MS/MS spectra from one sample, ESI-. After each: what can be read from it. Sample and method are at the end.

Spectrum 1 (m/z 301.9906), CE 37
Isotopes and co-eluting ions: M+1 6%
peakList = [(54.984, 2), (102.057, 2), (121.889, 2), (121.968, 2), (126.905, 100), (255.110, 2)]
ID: Likely inorganic or metal-containing ion. Retention 59.6 min.

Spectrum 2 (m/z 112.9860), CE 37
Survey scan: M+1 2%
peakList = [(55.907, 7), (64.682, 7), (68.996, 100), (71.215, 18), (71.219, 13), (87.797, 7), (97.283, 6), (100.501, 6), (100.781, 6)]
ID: Likely Trifluoroacetic acid, O=C(O)C(F)(F)F (C2HF3O2, [M-H]-). A better scan would help confirm this. Retention 59.5 min.
Peak formulas, by exact mass: m/z 68.996 CF3-
Structure candidates for C2HF3O2 [M-H]-, most likely first: Trifluoroacetic acid, O=C(O)C(F)(F)F, p=0.76 | other, p=0.24

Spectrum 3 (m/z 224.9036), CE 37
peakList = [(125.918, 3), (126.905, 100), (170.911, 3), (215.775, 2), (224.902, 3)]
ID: Likely inorganic or metal-containing ion. Retention 59.5 min.

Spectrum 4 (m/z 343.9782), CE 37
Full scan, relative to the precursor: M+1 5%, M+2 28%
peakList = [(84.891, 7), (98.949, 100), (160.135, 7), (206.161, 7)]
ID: Likely inorganic or metal-containing ion. Retention 59.7 min.

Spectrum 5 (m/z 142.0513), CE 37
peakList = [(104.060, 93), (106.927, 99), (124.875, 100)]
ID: Tentative composition C6H8NO3-. Much of the strong signal is not assigned to this ion. Retention 59.7 min.

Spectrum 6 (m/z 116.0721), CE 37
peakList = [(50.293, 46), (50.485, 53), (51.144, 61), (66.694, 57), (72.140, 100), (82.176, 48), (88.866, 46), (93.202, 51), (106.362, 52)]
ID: Composition C5H10NO2-; not identified further. A better scan would help confirm this. Much of the strong signal is not assigned to this ion. The spectrum may be mixed. Retention 59.7 min.

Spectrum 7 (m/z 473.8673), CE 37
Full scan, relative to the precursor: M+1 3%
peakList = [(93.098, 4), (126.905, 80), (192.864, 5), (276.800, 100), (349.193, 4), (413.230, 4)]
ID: Likely inorganic or metal-containing ion. Retention 59.5 min.

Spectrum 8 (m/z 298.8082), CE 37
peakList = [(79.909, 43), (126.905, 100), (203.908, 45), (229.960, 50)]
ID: Likely inorganic or metal-containing ion. Retention 59.9 min.

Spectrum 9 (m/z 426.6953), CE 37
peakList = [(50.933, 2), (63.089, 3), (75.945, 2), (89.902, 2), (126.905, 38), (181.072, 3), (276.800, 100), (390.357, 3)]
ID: Likely inorganic or metal-containing ion. Retention 59.5 min.

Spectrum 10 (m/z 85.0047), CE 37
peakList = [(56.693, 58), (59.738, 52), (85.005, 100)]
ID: Composition C2HN2O2-; not identified further. A better scan would help confirm this. Much of the strong signal is not assigned to this ion. Retention 59.7 min.

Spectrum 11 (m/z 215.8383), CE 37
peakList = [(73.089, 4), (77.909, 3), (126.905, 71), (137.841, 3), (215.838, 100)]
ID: Likely inorganic or metal-containing ion. Retention 59.5 min.

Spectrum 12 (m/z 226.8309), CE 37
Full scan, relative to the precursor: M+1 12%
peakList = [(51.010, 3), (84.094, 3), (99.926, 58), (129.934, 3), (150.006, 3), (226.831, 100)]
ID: Likely inorganic or metal-containing ion. Retention 59.9 min.

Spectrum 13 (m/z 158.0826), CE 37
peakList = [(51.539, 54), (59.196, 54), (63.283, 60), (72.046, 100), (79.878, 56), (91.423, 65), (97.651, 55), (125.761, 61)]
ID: Composition C7H12NO3-; not identified further. A better scan would help confirm this. Much of the strong signal is not assigned to this ion. Retention 59.6 min.

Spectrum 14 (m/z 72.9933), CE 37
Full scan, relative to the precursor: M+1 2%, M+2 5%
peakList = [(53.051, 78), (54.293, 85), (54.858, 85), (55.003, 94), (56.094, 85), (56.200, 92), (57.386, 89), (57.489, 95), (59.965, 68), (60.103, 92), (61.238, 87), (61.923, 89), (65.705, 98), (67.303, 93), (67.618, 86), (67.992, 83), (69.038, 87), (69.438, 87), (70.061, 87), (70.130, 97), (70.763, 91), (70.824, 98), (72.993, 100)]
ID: Composition C2HO3-; not identified further. Much of the strong signal is not assigned to this ion. Retention 59.6 min.

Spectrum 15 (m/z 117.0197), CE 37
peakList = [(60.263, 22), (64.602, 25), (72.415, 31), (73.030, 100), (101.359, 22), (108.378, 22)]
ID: Composition C4H5O4-; not identified further. A better scan would help confirm this. The spectrum may be mixed. Retention 59.8 min.

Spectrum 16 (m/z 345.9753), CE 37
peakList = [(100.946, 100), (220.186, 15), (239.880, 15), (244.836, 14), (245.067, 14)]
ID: Likely inorganic or metal-containing ion. Retention 59.5 min.

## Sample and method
Organism: Mus musculus
Mass spectrometer: Thermo Q Exactive Plus Orbitrap
Material: primary hepatocytes
Genotype: wild type
Treatment: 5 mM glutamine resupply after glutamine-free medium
Time: 60 min after glutamine
Sample metadata: chromatography: Other; HILICpak VT50 2D column (150 mm x 2.0 mm, 5 µm particle size, Shodex, Japan)
Project: GLS2KO vs WT mouse hepatocytes
Accession: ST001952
